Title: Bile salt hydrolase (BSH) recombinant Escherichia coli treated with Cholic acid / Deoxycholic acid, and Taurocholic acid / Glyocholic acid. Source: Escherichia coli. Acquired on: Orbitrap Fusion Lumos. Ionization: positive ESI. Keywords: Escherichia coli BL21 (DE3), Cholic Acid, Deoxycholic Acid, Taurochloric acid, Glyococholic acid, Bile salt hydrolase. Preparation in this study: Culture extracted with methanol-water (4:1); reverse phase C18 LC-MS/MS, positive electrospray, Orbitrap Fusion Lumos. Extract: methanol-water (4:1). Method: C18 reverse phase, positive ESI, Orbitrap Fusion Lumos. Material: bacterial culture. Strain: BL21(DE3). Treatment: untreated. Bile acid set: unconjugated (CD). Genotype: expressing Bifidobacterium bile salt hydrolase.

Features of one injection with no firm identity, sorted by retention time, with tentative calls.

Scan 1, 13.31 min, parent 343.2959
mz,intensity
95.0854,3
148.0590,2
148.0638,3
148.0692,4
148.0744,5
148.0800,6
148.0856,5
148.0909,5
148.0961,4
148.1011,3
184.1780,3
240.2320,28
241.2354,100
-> Best ion formula, uncertain: C19H39N2O3+. Much of the strong signal is not assigned to this ion.

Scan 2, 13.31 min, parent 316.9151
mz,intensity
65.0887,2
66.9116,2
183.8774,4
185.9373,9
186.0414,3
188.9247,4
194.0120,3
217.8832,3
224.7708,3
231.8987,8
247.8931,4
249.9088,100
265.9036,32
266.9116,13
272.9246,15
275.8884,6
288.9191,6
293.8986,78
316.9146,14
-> Likely inorganic or metal-containing ion.

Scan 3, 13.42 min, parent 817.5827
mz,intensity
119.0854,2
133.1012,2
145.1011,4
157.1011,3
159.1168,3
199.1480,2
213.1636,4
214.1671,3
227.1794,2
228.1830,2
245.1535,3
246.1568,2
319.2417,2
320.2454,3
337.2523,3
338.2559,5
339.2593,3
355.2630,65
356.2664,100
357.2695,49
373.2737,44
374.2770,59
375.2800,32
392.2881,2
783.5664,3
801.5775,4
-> Composition C48H81O10+; not identified further. A better scan would help confirm this. Much of the strong signal is not assigned to this ion.

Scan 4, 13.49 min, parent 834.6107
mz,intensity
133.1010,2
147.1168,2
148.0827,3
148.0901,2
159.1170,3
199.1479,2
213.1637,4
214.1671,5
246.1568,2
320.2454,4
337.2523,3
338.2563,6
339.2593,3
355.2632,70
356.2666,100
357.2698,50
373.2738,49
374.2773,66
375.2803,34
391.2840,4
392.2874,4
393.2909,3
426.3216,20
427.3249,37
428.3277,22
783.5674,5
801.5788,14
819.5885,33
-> Best ion formula, uncertain: C48H84NO10+.

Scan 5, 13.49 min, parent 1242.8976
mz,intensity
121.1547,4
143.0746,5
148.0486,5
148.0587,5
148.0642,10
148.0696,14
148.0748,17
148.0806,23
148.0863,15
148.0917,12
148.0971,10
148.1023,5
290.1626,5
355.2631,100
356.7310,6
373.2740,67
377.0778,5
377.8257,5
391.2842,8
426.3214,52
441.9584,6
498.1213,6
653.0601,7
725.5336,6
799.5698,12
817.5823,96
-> Not annotated.

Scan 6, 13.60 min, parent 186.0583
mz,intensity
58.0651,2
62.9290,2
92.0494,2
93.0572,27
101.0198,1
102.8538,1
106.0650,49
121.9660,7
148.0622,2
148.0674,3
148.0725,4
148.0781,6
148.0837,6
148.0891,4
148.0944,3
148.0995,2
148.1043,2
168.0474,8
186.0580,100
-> Best ion formula, uncertain: C8H12NO2S+. This spectrum alone may not be enough to confirm it.
Assigned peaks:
- 92.0494 = C6H6N+ (C2H6O2S lost)
- 93.0572 = C6H7N+•
- 106.0650 = C7H8N+ (CH4O2S lost)
- 168.0474 = C8H10NOS+ (H2O lost)
- 186.0580 = C8H12NO2S+ precursor

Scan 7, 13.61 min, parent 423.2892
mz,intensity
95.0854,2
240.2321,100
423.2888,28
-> [M+H]+ of C20H42N2O5S; probably CCCCCCCCCCCC(=O)NCCC[N+](C)(C)CC(O)CS(=O)(=O)[O-] or a near isomer.
Assigned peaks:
- 240.2321 = C15H30NO+ (C5H13NO4S lost)
- 423.2888 = C20H43N2O5S+ precursor
Chance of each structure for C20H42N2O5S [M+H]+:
- CCCCCCCCCCCC(=O)NCCC[N+](C)(C)CC(O)CS(=O)(=O)[O-] 71%
- something else 29%

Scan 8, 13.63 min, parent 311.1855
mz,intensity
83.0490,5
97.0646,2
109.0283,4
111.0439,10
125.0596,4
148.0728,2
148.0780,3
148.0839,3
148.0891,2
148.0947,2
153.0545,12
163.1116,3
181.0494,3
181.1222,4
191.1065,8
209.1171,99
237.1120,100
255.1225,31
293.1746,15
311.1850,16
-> Likely formula C17H26O5 ([M+H]+, ion C17H27O5+).
Assigned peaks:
- 83.0490 = C5H7O+
- 109.0283 = C6H5O2+
- 111.0439 = C6H7O2+
- 153.0545 = C8H9O3+ (C9H18O2 lost)
- 191.1065 = C12H15O2+ (C5H12O3 lost)
- 209.1171 = C12H17O3+ (C5H10O2 lost)
- 237.1120 = C13H17O4+ (C4H10O lost)
- 255.1225 = C13H19O5+ (C4H8 lost)
- 293.1746 = C17H25O4+ (H2O lost)
- 311.1850 = C17H27O5+ precursor

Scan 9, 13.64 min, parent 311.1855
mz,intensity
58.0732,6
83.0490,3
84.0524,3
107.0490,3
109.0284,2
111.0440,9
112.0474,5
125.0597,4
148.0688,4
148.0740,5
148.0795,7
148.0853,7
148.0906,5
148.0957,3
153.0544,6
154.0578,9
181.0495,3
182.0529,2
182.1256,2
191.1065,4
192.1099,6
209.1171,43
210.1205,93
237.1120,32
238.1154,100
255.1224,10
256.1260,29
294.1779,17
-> Best ion formula, uncertain: C17H27O5+. A better scan would help confirm this. Much of the strong signal is not assigned to this ion.

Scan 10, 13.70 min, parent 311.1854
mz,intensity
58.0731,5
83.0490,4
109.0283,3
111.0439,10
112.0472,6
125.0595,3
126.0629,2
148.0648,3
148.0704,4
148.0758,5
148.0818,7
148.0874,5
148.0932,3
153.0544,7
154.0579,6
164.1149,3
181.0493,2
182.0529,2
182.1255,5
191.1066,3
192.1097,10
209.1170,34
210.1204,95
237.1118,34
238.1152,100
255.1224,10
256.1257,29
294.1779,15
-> Best ion formula, uncertain: C17H27O5+. A better scan would help confirm this. Much of the strong signal is not assigned to this ion.

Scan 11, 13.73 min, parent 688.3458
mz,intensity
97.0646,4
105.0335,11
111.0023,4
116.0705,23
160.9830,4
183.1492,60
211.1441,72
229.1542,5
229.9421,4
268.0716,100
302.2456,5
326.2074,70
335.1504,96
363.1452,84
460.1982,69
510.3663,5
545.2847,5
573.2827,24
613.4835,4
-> Best ion formula, uncertain: C36H46N7O7+.
Assigned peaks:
- 97.0646 = C6H9O+
- 105.0335 = C7H5O+
- 116.0705 = C5H10NO2+
- 160.9830 = C3HN2O6+
- 183.1492 = C10H19N2O+
- 211.1441 = C11H19N2O2+
- 229.1542 = C11H21N2O3+
- 268.0716 = C14H10N3O3+
- 335.1504 = C19H19N4O2+
- 363.1452 = C20H19N4O3+
- 460.1982 = C25H26N5O4+
- 545.2847 = C30H37N6O4+ (C6H9NO3 lost)

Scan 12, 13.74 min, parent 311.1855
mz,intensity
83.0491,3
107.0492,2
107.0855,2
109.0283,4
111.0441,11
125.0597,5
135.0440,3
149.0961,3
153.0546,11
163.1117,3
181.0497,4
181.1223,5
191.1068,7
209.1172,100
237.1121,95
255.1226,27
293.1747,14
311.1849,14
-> Likely formula C17H26O5 ([M+H]+, ion C17H27O5+).
Assigned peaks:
- 111.0441 = C6H7O2+
- 125.0597 = C7H9O2+ (C10H18O3 lost)
- 153.0546 = C8H9O3+ (C9H18O2 lost)
- 181.0497 = C9H9O4+ (C8H18O lost)
- 181.1223 = C11H17O2+ (C6H10O3 lost)
- 191.1068 = C12H15O2+ (C5H12O3 lost)
- 209.1172 = C12H17O3+ (C5H10O2 lost)
- 237.1121 = C13H17O4+ (C4H10O lost)
- 255.1226 = C13H19O5+ (C4H8 lost)
- 293.1747 = C17H25O4+ (H2O lost)
- 311.1849 = C17H27O5+ precursor

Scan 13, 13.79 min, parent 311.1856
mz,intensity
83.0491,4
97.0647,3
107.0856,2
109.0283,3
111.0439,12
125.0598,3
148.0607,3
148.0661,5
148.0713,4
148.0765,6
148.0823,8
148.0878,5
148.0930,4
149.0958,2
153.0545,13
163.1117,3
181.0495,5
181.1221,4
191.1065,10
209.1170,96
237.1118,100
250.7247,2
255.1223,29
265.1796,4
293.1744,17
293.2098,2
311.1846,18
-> Likely formula C17H26O5 ([M+H]+, ion C17H27O5+).
Assigned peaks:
- 83.0491 = C5H7O+
- 111.0439 = C6H7O2+
- 153.0545 = C8H9O3+ (C9H18O2 lost)
- 181.0495 = C9H9O4+ (C8H18O lost)
- 181.1221 = C11H17O2+ (C6H10O3 lost)
- 191.1065 = C12H15O2+ (C5H12O3 lost)
- 209.1170 = C12H17O3+ (C5H10O2 lost)
- 237.1118 = C13H17O4+ (C4H10O lost)
- 255.1223 = C13H19O5+ (C4H8 lost)
- 293.1744 = C17H25O4+ (H2O lost)
- 311.1846 = C17H27O5+ precursor

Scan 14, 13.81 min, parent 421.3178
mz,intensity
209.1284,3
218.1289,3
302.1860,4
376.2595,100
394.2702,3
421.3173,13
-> Candidate ion formulas, none certain: C23H41N4O3+ (69% of fragment height). Top candidate: [M+H]+ of C23H40N4O3. Losses from the precursor: C2H7N to 376.2595.

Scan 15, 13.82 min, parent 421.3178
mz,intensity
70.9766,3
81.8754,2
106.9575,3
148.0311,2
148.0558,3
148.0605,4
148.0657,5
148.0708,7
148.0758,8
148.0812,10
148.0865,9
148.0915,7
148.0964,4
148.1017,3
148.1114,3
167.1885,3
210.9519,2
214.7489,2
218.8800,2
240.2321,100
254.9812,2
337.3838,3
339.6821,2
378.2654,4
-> Candidate ion formulas, none certain: C23H41N4O3+ (40% of fragment height).

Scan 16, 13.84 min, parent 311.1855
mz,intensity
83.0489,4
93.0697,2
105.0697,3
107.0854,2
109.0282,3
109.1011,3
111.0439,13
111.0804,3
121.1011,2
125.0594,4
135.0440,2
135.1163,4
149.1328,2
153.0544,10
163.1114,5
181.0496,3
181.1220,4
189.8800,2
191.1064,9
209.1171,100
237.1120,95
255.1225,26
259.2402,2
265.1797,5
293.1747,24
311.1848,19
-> Likely formula C17H26O5 ([M+H]+, ion C17H27O5+).
Assigned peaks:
- 83.0489 = C5H7O+
- 111.0439 = C6H7O2+
- 125.0594 = C7H9O2+ (C10H18O3 lost)
- 153.0544 = C8H9O3+ (C9H18O2 lost)
- 163.1114 = C11H15O+ (C6H12O4 lost)
- 181.1220 = C11H17O2+ (C6H10O3 lost)
- 191.1064 = C12H15O2+ (C5H12O3 lost)
- 209.1171 = C12H17O3+ (C5H10O2 lost)
- 237.1120 = C13H17O4+ (C4H10O lost)
- 255.1225 = C13H19O5+ (C4H8 lost)
- 265.1797 = C16H25O3+ (CH2O2 lost)
- 293.1747 = C17H25O4+ (H2O lost)
- 311.1848 = C17H27O5+ precursor

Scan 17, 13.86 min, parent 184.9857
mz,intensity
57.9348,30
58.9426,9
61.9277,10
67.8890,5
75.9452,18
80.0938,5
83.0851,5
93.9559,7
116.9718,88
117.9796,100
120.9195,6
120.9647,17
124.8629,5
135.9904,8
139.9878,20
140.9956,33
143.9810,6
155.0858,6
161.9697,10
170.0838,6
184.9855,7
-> Likely inorganic or metal-containing ion.

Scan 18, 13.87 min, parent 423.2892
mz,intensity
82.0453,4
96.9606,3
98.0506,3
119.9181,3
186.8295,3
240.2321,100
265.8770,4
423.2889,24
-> [M+H]+ of C20H42N2O5S; probably CCCCCCCCCCCC(=O)NCCC[N+](C)(C)CC(O)CS(=O)(=O)[O-] or a near isomer.
Assigned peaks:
- 240.2321 = C15H30NO+ (C5H13NO4S lost)
- 423.2889 = C20H43N2O5S+ precursor
Chance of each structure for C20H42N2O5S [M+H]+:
- CCCCCCCCCCCC(=O)NCCC[N+](C)(C)CC(O)CS(=O)(=O)[O-] 72%
- something else 28%

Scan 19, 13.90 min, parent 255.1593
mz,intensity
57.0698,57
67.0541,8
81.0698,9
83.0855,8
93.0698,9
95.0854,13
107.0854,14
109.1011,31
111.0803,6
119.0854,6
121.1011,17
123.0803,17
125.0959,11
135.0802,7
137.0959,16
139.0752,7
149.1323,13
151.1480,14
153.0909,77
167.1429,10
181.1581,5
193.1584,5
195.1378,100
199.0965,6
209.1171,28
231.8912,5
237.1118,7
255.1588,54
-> Likely formula C14H22O4 ([M+H]+, ion C14H23O4+).
Assigned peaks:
- 57.0698 = C4H9+ (C10H14O4 lost)
- 67.0541 = C5H7+ (C9H16O4 lost)
- 81.0698 = C6H9+ (C8H14O4 lost)
- 83.0855 = C6H11+ (C8H12O4 lost)
- 93.0698 = C7H9+ (C7H14O4 lost)
- 95.0854 = C7H11+ (C7H12O4 lost)
- 107.0854 = C8H11+ (C6H12O4 lost)
- 109.1011 = C8H13+ (C6H10O4 lost)
- 111.0803 = C7H11O+ (C7H12O3 lost)
- 119.0854 = C9H11+ (C5H12O4 lost)
- 121.1011 = C9H13+ (C5H10O4 lost)
- 123.0803 = C8H11O+ (C6H12O3 lost)
- 125.0959 = C8H13O+ (C6H10O3 lost)
- 135.0802 = C9H11O+ (C5H12O3 lost)
- 137.0959 = C9H13O+ (C5H10O3 lost)
- 139.0752 = C8H11O2+ (C6H12O2 lost)
- 149.1323 = C11H17+ (C3H6O4 lost)
- 151.1480 = C11H19+ (C3H4O4 lost)
- 153.0909 = C9H13O2+ (C5H10O2 lost)
- 167.1429 = C11H19O+ (C3H4O3 lost)
- 181.1581 = C12H21O+ (C2H2O3 lost)
- 193.1584 = C13H21O+ (CH2O3 lost)
- 195.1378 = C12H19O2+ (C2H4O2 lost)
- 199.0965 = C10H15O4+ (C4H8 lost)
- 209.1171 = C12H17O3+ (C2H6O lost)
- 255.1588 = C14H23O4+ precursor
